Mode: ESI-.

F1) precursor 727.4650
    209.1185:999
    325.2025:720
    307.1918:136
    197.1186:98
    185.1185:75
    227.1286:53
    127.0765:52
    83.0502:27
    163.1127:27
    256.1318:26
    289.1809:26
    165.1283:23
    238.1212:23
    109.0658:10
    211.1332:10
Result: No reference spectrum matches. Ranked ion formulas (unconfirmed): C39H67O12-, score 0.61. Under C39H67O12-: fragments: 325.2025 C18H29O5-, 307.1918 C18H27O4-, 227.1286 C12H19O4-, 209.1185 C12H17O3-, 197.1186 C11H17O3-, 185.1185 C10H17O3-, 127.0765 C7H11O2-. Energy setting: 27.5.

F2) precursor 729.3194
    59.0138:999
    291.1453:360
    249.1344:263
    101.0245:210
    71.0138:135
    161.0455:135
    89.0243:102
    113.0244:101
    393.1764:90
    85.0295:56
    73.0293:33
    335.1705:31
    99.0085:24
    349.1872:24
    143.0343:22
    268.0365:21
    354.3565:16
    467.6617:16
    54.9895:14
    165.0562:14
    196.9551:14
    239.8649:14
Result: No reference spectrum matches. Ranked ion formulas (unconfirmed): C31H53O19-, score 0.90. Under C31H53O19-: main product ions: 393.1764 C17H29O10-, 291.1453 C13H23O7-, 249.1344 C11H21O6-, 161.0455 C6H9O5-, 113.0244 C5H5O3-, 101.0245 C4H5O3-, 89.0243 C3H5O3-, 85.0295 C4H5O2-, 71.0138 C3H3O2-, 59.0138 C2H3O2-. Energy setting: 27.5.

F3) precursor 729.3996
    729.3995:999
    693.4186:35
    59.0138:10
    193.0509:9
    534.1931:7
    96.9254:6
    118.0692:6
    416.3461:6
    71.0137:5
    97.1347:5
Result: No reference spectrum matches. No confident formula. By mass alone: 71.0137 C3H3O2-, 59.0138 C2H3O2-. Energy setting: 27.5.

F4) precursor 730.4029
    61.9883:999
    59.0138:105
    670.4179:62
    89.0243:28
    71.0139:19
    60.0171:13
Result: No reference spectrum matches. Ranked ion formulas (unconfirmed): C36H60NO14-, score 0.47. By mass alone: 59.0138 C2H3O2-. Energy setting: 27.5.

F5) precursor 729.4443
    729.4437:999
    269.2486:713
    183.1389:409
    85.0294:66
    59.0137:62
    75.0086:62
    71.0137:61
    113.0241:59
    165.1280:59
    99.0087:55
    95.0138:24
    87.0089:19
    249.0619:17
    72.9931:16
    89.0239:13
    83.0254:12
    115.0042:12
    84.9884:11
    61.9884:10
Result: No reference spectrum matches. Ranked ion formulas (unconfirmed): C39H61N4O9-, score 0.10. By mass alone: 113.0241 C5H5O3-, 99.0087 C4H3O3-, 85.0294 C4H5O2-, 75.0086 C2H3O3-, 71.0137 C3H3O2-, 59.0137 C2H3O2-. Energy setting: 27.5.

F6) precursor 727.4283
    59.0138:999 (C2H3O2-)
    667.4078:644 (C36H59O11-)
    727.4392:611
    329.2337:425 (C18H33O5-)
    89.0245:370 (C3H5O3-)
    71.0137:223 (C3H3O2-)
    101.0243:166 (C4H5O3-)
    171.1027:139 (C9H15O3-)
    78.9590:134
    119.0348:117 (C4H7O4-)
    179.0560:109 (C6H11O6-)
    113.0244:96 (C5H5O3-)
    211.1337:84 (C12H19O3-)
    415.1459:77 (C15H27O13-)
    229.1449:75 (C12H21O4-)
    85.0293:27
    139.1136:24
    667.2954:24
    199.1342:22
    143.0354:20
    607.2952:18
    61.8859:15
Result: Best ion formula, uncertain: C38H63O13-. Energy setting: 27.5.

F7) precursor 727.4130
    269.2491:999 (C17H33O2-)
    397.1347:773 (C15H25O12-)
    667.3929:523 (C32H59O14-)
    59.0138:365 (C2H3O2-)
    89.0243:324 (C3H5O3-)
    101.0245:237 (C4H5O3-)
    71.0137:190 (C3H3O2-)
    415.1464:164 (C15H27O13-)
    119.0348:76 (C4H7O4-)
    113.0245:69 (C5H5O3-)
    235.0830:60 (C9H15O7-)
    125.0248:54 (C6H5O3-)
    238.7402:53
    722.0206:41
    79.9148:39
    116.9283:38
    217.9787:37
    182.1346:36
    113.1189:31
    52.0070:29
Result: Best ion formula, uncertain: C34H63O16-. Energy setting: 27.5.

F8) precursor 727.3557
    497.2036:999 (C24H33O11-)
    99.0452:969 (C5H7O2-)
    57.0345:833 (C3H5O-)
    59.0139:735 (C2H3O2-)
    125.0246:646 (C6H5O3-)
    455.1927:555 (C22H31O10-)
    101.0245:426 (C4H5O3-)
    727.3580:336 (C36H55O15- precursor)
    121.0295:205 (C7H5O2-)
    537.2355:161 (C27H37O11-)
    307.1766:152 (C14H27O7-)
    71.0138:142 (C3H3O2-)
    113.0244:139 (C5H5O3-)
    437.1831:72 (C22H29O9-)
    161.0456:69 (C6H9O5-)
    116.9287:60
    73.0295:59 (C3H5O2-)
    143.0352:54 (C6H7O4-)
    83.0138:46 (C4H3O2-)
    85.0293:39
    387.2538:37
    410.8494:36
Result: Best ion formula, uncertain: C36H55O15-. Energy setting: 27.5.

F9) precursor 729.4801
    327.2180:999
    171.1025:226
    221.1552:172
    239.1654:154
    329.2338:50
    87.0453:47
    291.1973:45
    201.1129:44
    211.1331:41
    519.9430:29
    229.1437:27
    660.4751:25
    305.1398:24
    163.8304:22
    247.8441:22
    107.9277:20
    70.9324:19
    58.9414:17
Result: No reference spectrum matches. Ranked ion formulas (unconfirmed): C39H69O12-, score 0.89; C40H65N4O8-, score 0.08. Under C39H69O12-: assigned ions: 329.2338 C18H33O5-, 327.2180 C18H31O5-, 291.1973 C18H27O3-, 239.1654 C14H23O3-, 221.1552 C14H21O2-, 201.1129 C10H17O4-, 171.1025 C9H15O3-, 87.0453 C4H7O2-. Energy setting: 27.5.

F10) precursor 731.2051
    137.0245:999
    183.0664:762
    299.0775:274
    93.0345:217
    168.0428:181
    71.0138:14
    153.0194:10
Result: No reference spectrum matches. Ranked ion formulas (unconfirmed): C31H39O20-, score 0.78. If right, neutral C31H40O20, [M-H]-. Under C31H39O20-: fragments: 299.0775 C13H15O8-, 183.0664 C9H11O4-, 137.0245 C7H5O3-, 93.0345 C6H5O-. Energy setting: 27.5.

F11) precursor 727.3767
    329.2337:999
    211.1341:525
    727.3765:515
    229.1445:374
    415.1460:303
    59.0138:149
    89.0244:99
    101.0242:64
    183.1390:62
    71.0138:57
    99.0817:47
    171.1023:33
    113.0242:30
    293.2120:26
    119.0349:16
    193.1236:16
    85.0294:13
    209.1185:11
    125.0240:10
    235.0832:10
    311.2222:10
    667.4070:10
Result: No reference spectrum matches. Ranked ion formulas (unconfirmed): C33H59O17-, score 0.61. Under C33H59O17-: fragment formulas: 415.1460 C15H27O13-, 329.2337 C18H33O5-, 229.1445 C12H21O4-, 211.1341 C12H19O3-, 183.1390 C11H19O2-, 101.0242 C4H5O3-, 99.0817 C6H11O-, 89.0244 C3H5O3-, 71.0138 C3H3O2-, 59.0138 C2H3O2-. Energy setting: 27.5.

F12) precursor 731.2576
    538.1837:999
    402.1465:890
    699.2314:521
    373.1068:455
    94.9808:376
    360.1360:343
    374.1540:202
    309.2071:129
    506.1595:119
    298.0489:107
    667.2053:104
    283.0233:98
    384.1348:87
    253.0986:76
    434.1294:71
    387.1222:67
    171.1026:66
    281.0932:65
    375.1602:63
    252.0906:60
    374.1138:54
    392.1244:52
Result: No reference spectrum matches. Ranked ion formulas (unconfirmed): C38H43N4O7S2-, score 0.09. Neutral losses: CH4O to 699.2314. By mass alone: 171.1026 C9H15O3-. Energy setting: 27.5.

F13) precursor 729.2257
    209.0668:999 (C7H13O7-)
    355.1038:838 (C16H19O9-)
    163.0401:822 (C9H7O3-)
    119.0500:325 (C8H7O-)
    121.0293:158 (C7H5O2-)
    129.0195:131 (C5H5O4-)
    317.1020:129
    191.0560:93 (C7H11O6-)
    85.0293:89 (C4H5O2-)
    318.1072:86
    319.1097:85
    523.1722:72
    195.0665:63 (C10H11O4-)
    167.0345:59 (C8H7O4-)
    87.0087:49 (C3H3O3-)
    302.0771:46
    159.0293:43 (C6H7O5-)
    303.0821:42
    196.0700:39
    301.0723:38
    481.1636:23
    109.0294:22
Result: Best ion formula, uncertain: C32H41O19-. Energy setting: 27.5.

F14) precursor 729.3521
    96.9600:999 (HO4S-)
    94.9806:43 (CH3O3S-)
    79.9574:26
Result: Best ion formula, uncertain: C36H57O13S-. Energy setting: 27.5.

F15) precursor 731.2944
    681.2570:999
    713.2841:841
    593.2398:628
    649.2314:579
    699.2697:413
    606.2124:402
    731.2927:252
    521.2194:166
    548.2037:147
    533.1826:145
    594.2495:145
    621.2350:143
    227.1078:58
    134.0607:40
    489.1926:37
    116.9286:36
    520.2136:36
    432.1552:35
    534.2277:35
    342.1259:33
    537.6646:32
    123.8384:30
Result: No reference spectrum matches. Ranked ion formulas (unconfirmed): C38H43N4O11-, score 0.12. Neutral losses: H2O to 713.2841, CH4O to 699.2697. Energy setting: 27.5.

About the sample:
Species named by the depositors: Astragalus membranaceus
Instrument: Q Exactive
Data set: Reference metabolome of Astragalus membranaceus, several tissues, redundant spectra removed
